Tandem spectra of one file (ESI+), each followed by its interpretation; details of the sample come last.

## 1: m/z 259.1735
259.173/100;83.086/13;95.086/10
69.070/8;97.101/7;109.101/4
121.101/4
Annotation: Best ion formula, uncertain: C14H27O2S+. It comes off at 674 s.
Peak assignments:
  259.173: precursor
  121.101: C9H13+
  109.101: C8H13+
  97.101: C7H13+
  95.086: C7H11+
  83.086: C6H11+
  69.070: C5H9+

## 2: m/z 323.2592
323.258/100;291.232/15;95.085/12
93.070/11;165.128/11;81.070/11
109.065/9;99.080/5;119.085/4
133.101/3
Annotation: C20H35O3+; most likely C20H34O3 as [M+H]+. No structure assigned. It comes off at 1078 s.
Peak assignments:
  323.258: precursor
  291.232: C19H31O2+ (loss of CH4O)
  165.128: C11H17O+
  133.101: C10H13+
  119.085: C9H11+
  109.065: C7H9O+
  99.080: C6H11O+
  95.085: C7H11+
  93.070: C7H9+
  81.070: C6H9+

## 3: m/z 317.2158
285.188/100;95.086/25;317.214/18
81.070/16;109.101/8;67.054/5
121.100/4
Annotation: Fragments with one fitting formula: 109.101 C8H13+, 95.086 C7H11+, 81.070 C6H9+. Formula candidates: C17H33O3S+ (score 0.41, explains 100%). It comes off at 723 s.

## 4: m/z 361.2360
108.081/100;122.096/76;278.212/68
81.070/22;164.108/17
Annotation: Fragments with one fitting formula: 122.096 C8H12N+, 108.081 C7H10N+, 81.070 C6H9+. It comes off at 996 s.

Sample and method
Organism or sample type: Vibrio
Mass spectrometer: impact II
Sample metadata: strain: Ofav3-11; extract: Wet; medium: agar
Dataset: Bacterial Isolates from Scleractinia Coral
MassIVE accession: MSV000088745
